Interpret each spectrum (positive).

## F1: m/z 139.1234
56.9653:5 70.0655:8[C4H8N+ loss of C4H7N] 72.9374:3 74.0967:9[C4H12N+ loss of C4H3N] 97.0761:9[C5H9N2+ loss of C3H6] 98.0965:11[C6H12N+ loss of C2H3N] 111.0919:6[C6H11N2+ loss of C2H4] 113.9638:7 116.9721:7 139.1234:100[C8H15N2+ precursor]
Annotation: Tentative composition C8H15N2+. This spectrum alone may not be enough to confirm it. Elutes at 4.9 min.

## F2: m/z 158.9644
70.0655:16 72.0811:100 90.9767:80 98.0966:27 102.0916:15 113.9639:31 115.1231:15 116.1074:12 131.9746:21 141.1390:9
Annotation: Likely inorganic or metal-containing ion. A better scan would help confirm this. Elutes at 4.9 min.

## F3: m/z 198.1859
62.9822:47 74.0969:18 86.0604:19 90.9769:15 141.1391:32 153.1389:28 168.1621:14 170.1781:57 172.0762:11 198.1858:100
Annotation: Tentative composition C12H24NO+. This spectrum alone may not be enough to confirm it. Some main peaks are unassigned, so the spectrum may be mixed. Elutes at 4.8 min.

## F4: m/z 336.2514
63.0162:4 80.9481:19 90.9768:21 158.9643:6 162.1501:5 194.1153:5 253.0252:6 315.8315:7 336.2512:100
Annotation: The ion is C18H35NNaO3+. This ion alone may not settle the call. Elutes at 4.7 min.

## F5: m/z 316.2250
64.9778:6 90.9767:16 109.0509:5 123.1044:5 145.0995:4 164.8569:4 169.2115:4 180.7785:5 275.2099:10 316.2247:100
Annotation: The ion is C18H31NNaO2+. This ion alone may not settle the call. Elutes at 5.0 min.

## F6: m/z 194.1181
58.0657:16[C3H8N+] 83.9300:6 89.0598:12 130.0171:15 133.0863:6 135.0443:49[C8H7O2+ loss of C3H9N] 135.1171:21[C10H15+ loss of CHNO2] 136.0479:6 172.9775:5 194.1181:100[C11H16NO2+ precursor]
Annotation: The ion is C11H16NO2+. A better scan would help confirm this. Elutes at 5.0 min.
Possible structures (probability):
- 0.20 (3-carboxyphenyl)methyl-trimethylazanium, C[N+](C)(C)Cc1cccc(C(=O)O)c1 as [M]+
- 0.15 (4-carboxyphenyl)methyl-trimethylazanium, C[N+](C)(C)Cc1ccc(C(=O)O)cc1 as [M]+
- 0.10 1,3-Benzodioxolylbutanamine, CCC(N)Cc1ccc2c(c1)OCO2 as [M+H]+
- 0.55 something else

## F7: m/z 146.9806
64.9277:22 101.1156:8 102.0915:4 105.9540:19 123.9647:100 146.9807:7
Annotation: Likely inorganic or metal-containing ion. Elutes at 4.8 min.

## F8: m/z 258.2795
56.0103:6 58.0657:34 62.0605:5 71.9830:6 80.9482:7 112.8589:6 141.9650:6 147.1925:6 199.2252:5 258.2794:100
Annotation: Tentative composition C16H36NO+. Elutes at 5.0 min.

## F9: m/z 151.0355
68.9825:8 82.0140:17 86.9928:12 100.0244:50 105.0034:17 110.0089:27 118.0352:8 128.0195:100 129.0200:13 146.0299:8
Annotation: Reads as magnesium adduct ion (MgC5H7N2O2+). Elutes at 4.9 min.

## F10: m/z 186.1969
72.0811:100[C4H10N+] 98.0966:72[C6H12N+ loss of C4H12N2] 100.1123:42[C6H14N+ loss of C4H10N2] 114.0917:46 116.1073:29 116.9520:30 117.9596:29 118.9676:29 119.9754:42 141.1390:37[C8H17N2+ loss of C2H7N]
Annotation: Likely formula C10H23N3 ([M+H]+, ion C10H24N3+). Elutes at 4.8 min.

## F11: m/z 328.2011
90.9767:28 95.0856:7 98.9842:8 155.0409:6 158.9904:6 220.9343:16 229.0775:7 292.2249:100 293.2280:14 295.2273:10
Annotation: Neutral losses: HCl to 292.2249. Fragments with one fitting formula: 95.0856 C7H11+. Elutes at 4.9 min.

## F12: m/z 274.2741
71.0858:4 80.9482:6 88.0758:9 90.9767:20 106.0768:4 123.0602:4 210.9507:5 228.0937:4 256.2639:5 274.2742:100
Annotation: The ion is C16H36NO2+. A better scan would help confirm this. Elutes at 4.9 min.

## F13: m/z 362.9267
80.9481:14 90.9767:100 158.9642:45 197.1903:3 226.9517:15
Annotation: Reads as salt cluster ion (C5H5O10Na6+). Elutes at 4.9 min.

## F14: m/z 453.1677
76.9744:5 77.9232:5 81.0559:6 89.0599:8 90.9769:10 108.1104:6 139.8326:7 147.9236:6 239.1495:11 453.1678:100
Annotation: Tentative composition C24H30KO6+. A better scan would help confirm this. Elutes at 4.8 min.

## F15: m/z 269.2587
57.0705:14[C4H9+] 61.0401:14 69.0703:25[C5H9+] 73.0400:91[C2H5N2O+] 80.9480:8 83.0857:23[C6H11+] 97.1014:19[C7H13+] 111.1170:11[C8H15+] 226.2529:10[C15H32N+ loss of HNCO] 269.2589:100[C16H33N2O+ precursor]
Annotation: Likely formula C16H32N2O ([M+H]+, ion C16H33N2O+). Elutes at 4.7 min.

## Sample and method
MS platform: Q Exactive
Study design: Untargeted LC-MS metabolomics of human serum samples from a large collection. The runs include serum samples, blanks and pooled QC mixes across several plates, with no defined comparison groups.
Run details: run type: blank
Study: U19 T1000 Serum Untargeted Metabolomics
